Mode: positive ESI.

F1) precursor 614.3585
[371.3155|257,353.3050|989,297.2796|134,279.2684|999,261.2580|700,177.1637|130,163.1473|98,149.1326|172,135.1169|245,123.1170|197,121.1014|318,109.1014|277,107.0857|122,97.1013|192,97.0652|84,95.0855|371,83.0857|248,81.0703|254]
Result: By mass alone: 149.1326 C11H17+, 135.1169 C10H15+, 123.1170 C9H15+, 121.1014 C9H13+, 109.1014 C8H13+, 107.0857 C8H11+, 97.1013 C7H13+, 97.0652 C6H9O+, 95.0855 C7H11+, 83.0857 C6H11+, 81.0703 C6H9+. Retention 5.1 min.

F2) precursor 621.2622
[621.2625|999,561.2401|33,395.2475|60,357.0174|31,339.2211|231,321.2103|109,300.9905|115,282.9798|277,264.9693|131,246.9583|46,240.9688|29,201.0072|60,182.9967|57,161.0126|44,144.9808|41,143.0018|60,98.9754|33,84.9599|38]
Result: Losses from the precursor: C2H4O2 to 561.2401. Retention 4.8 min.

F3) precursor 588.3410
[345.3001|89 = C20H41O4+,327.2897|999 = C20H39O3+,271.2632|56 = C17H35O2+,253.2527|268 = C17H33O+,137.0458|70,123.1168|60 = C9H15+,111.1170|37,109.1012|72 = C8H13+,97.1011|97 = C7H13+,97.0284|102 = C5H5O2+,95.0857|174 = C7H11+,85.1014|88 = C6H13+,83.0858|82 = C6H11+,81.0702|77 = C6H9+]
Result: Tentatively the lipid SQMG 17:0 (C26H50O11S, [M+NH4]+). Retention 5.0 min.

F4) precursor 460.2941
[363.3108|999 = C20H43O5+ loss of H3NO3S,257.2473|54 = C16H33O2+,195.1228|313 = C8H19O5+,177.1122|96 = C8H17O4+,151.0966|45 = C6H15O4+,133.0860|374 = C6H13O3+,119.0854|31,107.0705|43 = C4H11O3+,89.0598|729 = C4H9O2+,85.1013|112 = C6H13+]
Result: [M+NH4]+ of C20H42O8S; probably CCCCCCCCCCCCOCCOCCOCCOCCOS(=O)(=O)O or a near isomer. Likely class: Organic sulfuric acids and derivatives. Retention 4.9 min.
Possible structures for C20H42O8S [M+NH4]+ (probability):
  CCCCCCCCCCCCOCCOCCOCCOCCOS(=O)(=O)O 0.75
  not listed 0.25

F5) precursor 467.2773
[449.2666|122 = C22H42O7P+ loss of H2O,313.2740|999 = C19H37O3+,239.2374|52 = C16H31O+,155.0105|465 = C3H8O5P+,123.1167|30,109.1014|67 = C8H13+,98.9842|127 = H4O4P+,97.1013|38,95.0856|112 = C7H11+,85.1014|118 = C6H13+,83.0858|57 = C6H11+,81.0703|64 = C6H9+]
Result: Ion formula probably C22H44O8P+. Retention 4.7 min.

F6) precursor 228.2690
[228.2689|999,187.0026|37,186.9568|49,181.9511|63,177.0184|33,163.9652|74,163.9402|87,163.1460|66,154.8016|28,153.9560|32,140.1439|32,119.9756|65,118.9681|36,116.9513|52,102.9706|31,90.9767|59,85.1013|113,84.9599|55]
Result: Composition C15H34N+; not identified further. Retention 5.2 min.

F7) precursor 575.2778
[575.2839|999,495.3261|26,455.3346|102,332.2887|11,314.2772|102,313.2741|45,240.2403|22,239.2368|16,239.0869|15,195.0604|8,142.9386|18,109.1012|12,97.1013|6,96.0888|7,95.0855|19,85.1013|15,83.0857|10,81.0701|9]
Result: By mass alone: 109.1012 C8H13+, 97.1013 C7H13+, 95.0855 C7H11+, 85.1013 C6H13+, 83.0857 C6H11+, 81.0701 C6H9+. Retention 4.9 min.

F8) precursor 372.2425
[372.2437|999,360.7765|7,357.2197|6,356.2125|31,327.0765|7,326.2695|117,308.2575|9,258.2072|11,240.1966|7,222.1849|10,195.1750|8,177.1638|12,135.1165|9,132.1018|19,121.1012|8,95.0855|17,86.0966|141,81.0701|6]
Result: By mass alone: 135.1165 C10H15+, 121.1012 C9H13+, 95.0855 C7H11+, 86.0966 C5H12N+. Retention 5.0 min.

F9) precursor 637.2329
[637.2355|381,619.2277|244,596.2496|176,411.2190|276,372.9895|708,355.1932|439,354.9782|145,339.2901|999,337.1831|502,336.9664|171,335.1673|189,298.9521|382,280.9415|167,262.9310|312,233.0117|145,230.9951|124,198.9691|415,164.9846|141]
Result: Formula candidates: C28H45O12S2+ 0.14. Retention 4.8 min.

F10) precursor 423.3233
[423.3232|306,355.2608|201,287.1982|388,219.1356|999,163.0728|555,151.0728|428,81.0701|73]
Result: Losses from the precursor: C5H8 to 355.2608. By mass alone: 81.0701 C6H9+. Retention 4.8 min.

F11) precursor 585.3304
[567.3184|39,341.3055|999 = C21H41O3+,285.2798|81 = C18H37O2+,267.2688|230 = C18H35O+,249.2581|36,137.1326|51 = C10H17+,123.1168|75 = C9H15+,111.1169|69 = C8H15+,109.1013|187 = C8H13+,97.1012|168 = C7H13+,95.0856|223 = C7H11+,85.1014|196 = C6H13+,83.0857|149 = C6H11+,81.0701|161 = C6H9+]
Result: Tentatively the lipid SQMG 18:0 (C27H52O11S, [M+H]+). Retention 5.1 min.

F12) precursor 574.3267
[539.2848|39,331.2856|122 = C19H39O4+,313.2742|999 = C19H37O3+,257.2486|40,239.2375|200 = C16H31O+,191.0018|46 = C6H7O5S+,137.1329|32,133.0858|36,123.1169|70 = C9H15+,116.0710|53,111.1166|35,109.1013|95 = C8H13+,97.1013|53 = C7H13+,95.0857|110 = C7H11+,89.0598|66 = C4H9O2+,85.1015|67 = C6H13+,83.0857|67 = C6H11+,81.0702|94 = C6H9+]
Result: Tentatively the lipid SQMG 16:0 (C25H48O11S, [M+NH4]+). Retention 5.5 min.

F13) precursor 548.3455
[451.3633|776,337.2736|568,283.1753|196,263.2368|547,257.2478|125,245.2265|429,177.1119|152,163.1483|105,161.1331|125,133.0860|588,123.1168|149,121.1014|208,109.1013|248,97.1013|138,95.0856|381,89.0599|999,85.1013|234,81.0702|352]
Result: By mass alone: 163.1483 C12H19+, 161.1331 C12H17+, 133.0860 C6H13O3+, 123.1168 C9H15+, 121.1014 C9H13+, 109.1013 C8H13+, 97.1013 C7H13+, 95.0856 C7H11+, 89.0599 C4H9O2+, 85.1013 C6H13+, 81.0702 C6H9+. Retention 4.9 min.

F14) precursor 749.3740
[749.3726|54 = C34H62NaO14S+ precursor,523.3610|999,511.1440|34,413.0919|38,313.2739|52 = C19H37O3+,285.1314|146,267.1192|31,211.0941|212 = C9H16NaO4+]
Result: Tentatively the lipid SQDG 25:1;O2 (C34H62O14S, [M+Na]+). Another ion of the same compound would help confirm this. Retention 5.1 min.

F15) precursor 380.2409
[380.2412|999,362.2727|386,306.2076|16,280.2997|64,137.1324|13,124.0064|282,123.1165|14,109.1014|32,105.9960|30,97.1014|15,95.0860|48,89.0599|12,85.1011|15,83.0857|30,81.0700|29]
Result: Composition C19H35NNaO5+; not identified further. Another ion of the same compound would help confirm this. Retention 5.0 min.

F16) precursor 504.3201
[424.3620|32,407.3370|999 = C22H47O6+ loss of H3NO3S,301.2740|30,257.2478|77 = C16H33O2+,239.1492|272 = C10H23O6+,177.1122|135 = C8H17O4+,151.0967|36,133.0860|600 = C6H13O3+,117.0910|34,111.1170|32,99.1169|42 = C7H15+,97.1011|51 = C7H13+,89.0598|922 = C4H9O2+,85.1014|174 = C6H13+]
Result: [M+NH4]+ of C22H46O9S; probably C12-alkyl-5-ethoxy-sulfate, CCCCCCCCCCCCOCCOCCOCCOCCOCCOS(=O)(=O)O or a near isomer. Likely class: Organic sulfuric acids and derivatives. Retention 4.9 min.
Possible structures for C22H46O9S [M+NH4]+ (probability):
  C12-alkyl-5-ethoxy-sulfate, CCCCCCCCCCCCOCCOCCOCCOCCOCCOS(=O)(=O)O 0.74
  not listed 0.26

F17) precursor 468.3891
[451.3629|175 = C24H51O7+ loss of NH3,404.3165|76,327.2900|192,283.1769|113,257.2482|69 = C16H33O2+,177.1122|123,133.0859|380,91.9058|42,89.0599|999,85.1013|162 = C6H13+,83.0860|52 = C6H11+,81.0701|51 = C6H9+]
Result: C24H54NO7+; most likely C24H50O7 as [M+NH4]+. No structure assigned. Likely class: Organooxygen compounds. Retention 4.9 min.
Possible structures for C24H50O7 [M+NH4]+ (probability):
  Hexaethylene glycol monododecyl ether, CCCCCCCCCCCCOCCOCCOCCOCCOCCOCCO 0.38
  CCCCCCCCCCC(C)OCCOCCOCCOCCOCCOCCO (in silico) 0.05
  not listed 0.57

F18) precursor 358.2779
[358.2773|56 = C20H40NO2S+ precursor,317.2097|89,294.2795|999 = C19H36NO+ loss of CH4OS,122.0636|189 = C4H12NOS+,105.0370|261 = C4H9OS+]
Result: Ion formula probably C20H40NO2S+. Retention 5.2 min.
Possible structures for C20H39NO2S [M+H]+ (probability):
  CCCCCCC=CCCCCCCCC(=O)NCCCS(C)=O (in silico) 0.12
  not listed 0.88

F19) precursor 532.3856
[515.3575|422 = C28H51O8+ loss of NH3,403.2342|344 = C20H35O8+,321.2435|119,277.2162|472 = C18H29O2+,248.7423|56,233.1903|315 = C16H25O+,211.1328|70 = C12H19O3+,209.1185|152 = C12H17O3+,177.1122|254,165.0911|257 = C10H13O2+,147.0810|135 = C10H11O+,133.0860|765,121.0647|365 = C8H9O+,116.0708|78,97.0788|55,90.9958|54,89.0598|999,87.0442|101 = C4H7O2+]
Result: Likely CC(C)(C)CC(C)(C)c1ccc(OCCOCCOCCOCCOCCOCCOCCO)cc1 (C28H50O8, [M+NH4]+). Likely class: Benzene and substituted derivatives. Retention 5.1 min.
Possible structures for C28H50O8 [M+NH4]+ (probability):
  CC(C)(C)CC(C)(C)c1ccc(OCCOCCOCCOCCOCCOCCOCCO)cc1 0.78
  not listed 0.22

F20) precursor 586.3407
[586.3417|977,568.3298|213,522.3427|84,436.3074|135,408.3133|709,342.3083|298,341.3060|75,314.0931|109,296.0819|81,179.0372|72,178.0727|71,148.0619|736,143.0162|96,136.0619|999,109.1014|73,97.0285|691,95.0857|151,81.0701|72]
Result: Losses from the precursor: H2O to 568.3298. By mass alone: 148.0619 C6H6N5+, 136.0619 C5H6N5+, 109.1014 C8H13+, 97.0285 C5H5O2+, 95.0857 C7H11+, 81.0701 C6H9+. Retention 5.2 min.

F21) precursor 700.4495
[538.3253|39,359.3170|160 = C21H43O4+,341.3055|999 = C21H41O3+,285.2793|63 = C18H37O2+,267.2685|153 = C18H35O+,163.0603|63 = C6H11O5+,145.0500|81 = C6H9O4+,127.0392|58 = C6H7O3+,111.1170|68 = C8H15+,109.1015|76 = C8H13+,97.1016|58 = C7H13+,97.0287|62 = C5H5O2+,95.0856|99 = C7H11+,91.0392|79 = C3H7O3+,85.1013|75 = C6H13+,85.0287|51 = C4H5O2+,83.0858|74 = C6H11+,81.0702|69 = C6H9+]
Result: Ion formula probably C33H66NO14+. Retention 5.3 min.

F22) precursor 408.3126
[408.3127|568 = C25H38N5+ precursor,340.2964|45,272.2340|65,191.1795|44 = C14H23+,163.1484|60 = C12H19+,149.1329|38,136.0619|999 = C5H6N5+,135.1169|32,134.0683|89,133.0650|144,121.1010|47 = C9H13+,109.1016|53 = C8H13+,107.0859|53 = C8H11+,95.0857|64 = C7H11+,81.0702|75 = C6H9+]
Result: C25H38N5+; most likely C25H37N5 as [M+H]+. No structure assigned. Retention 5.1 min.
Possible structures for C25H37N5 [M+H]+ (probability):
  C=C1CCC2C(C)(C)CCCC2(C)C1CCC(C)=CCn1cnc2ncnc(N)c21 (in silico) 0.07
  CC(C)=CCCC(C)=CCCC(C)=CCCC(C)=CCn1cnc2ncnc(N)c21 0.05
  CC(=CCn1cnc2ncnc(N)c21)CCC1(C)C(C)CCC2(C)C(C)=CCCC21 (in silico) 0.04
  CC(=CCn1cnc2ncnc(N)c21)CCC1(C)C2=CCCC(C)(C)C2CCC1C (in silico) 0.03
  not listed 0.81

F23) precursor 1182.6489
[565.3074|90,357.3001|783 = C21H41O4+,339.2897|999 = C21H39O3+,283.2633|161 = C18H35O2+,265.2528|878 = C18H33O+,247.2422|457 = C18H31+,163.1486|63 = C12H19+,149.1328|137 = C11H17+,135.1169|203 = C10H15+,123.1168|61 = C9H15+,121.1013|259 = C9H13+,111.1170|67 = C8H15+,109.1014|166 = C8H13+,107.0856|72 = C8H11+,97.1013|110 = C7H13+,95.0855|212 = C7H11+,83.0858|109 = C6H11+,81.0701|171 = C6H9+]
Result: Tentatively the lipid SQMG 18:1 (C27H50O11S, [2M+NH4]+). Another ion of the same compound would help confirm this. Retention 4.8 min.

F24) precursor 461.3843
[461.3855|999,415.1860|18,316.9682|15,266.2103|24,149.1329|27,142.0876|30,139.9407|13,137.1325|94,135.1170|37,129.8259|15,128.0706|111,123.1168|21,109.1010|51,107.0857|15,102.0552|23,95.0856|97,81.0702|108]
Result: By mass alone: 149.1329 C11H17+, 137.1325 C10H17+, 135.1170 C10H15+, 128.0706 C6H10NO2+, 123.1168 C9H15+, 109.1010 C8H13+, 107.0857 C8H11+, 102.0552 C4H8NO2+, 95.0856 C7H11+, 81.0702 C6H9+. Retention 5.2 min.

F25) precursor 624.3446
[357.3001|250 = C21H41O4+,339.2892|999 = C21H39O3+,268.0488|534 = C8H14NO7S+,265.2528|921 = C18H33O+,250.0391|298 = C8H12NO6S+,247.2427|446 = C18H31+,208.0276|265 = C6H10NO5S+,190.0170|159 = C6H8NO4S+,152.0711|171 = C8H10NO2+,135.1168|282 = C10H15+,126.0551|684 = C6H8NO2+,121.1014|385 = C9H13+,109.1013|241 = C8H13+,97.1014|219 = C7H13+,95.0855|382 = C7H11+,84.0446|260 = C4H6NO+,83.0858|221 = C6H11+,81.0700|261 = C6H9+]
Result: Ion formula probably C29H54NO11S+. Another ion of the same compound would help confirm this. Retention 4.9 min.

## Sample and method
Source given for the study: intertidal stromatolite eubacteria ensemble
Mass spectrometer: Q Exactive
Preparation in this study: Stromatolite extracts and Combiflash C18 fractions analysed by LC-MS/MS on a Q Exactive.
Setting: intertidal pool
Study: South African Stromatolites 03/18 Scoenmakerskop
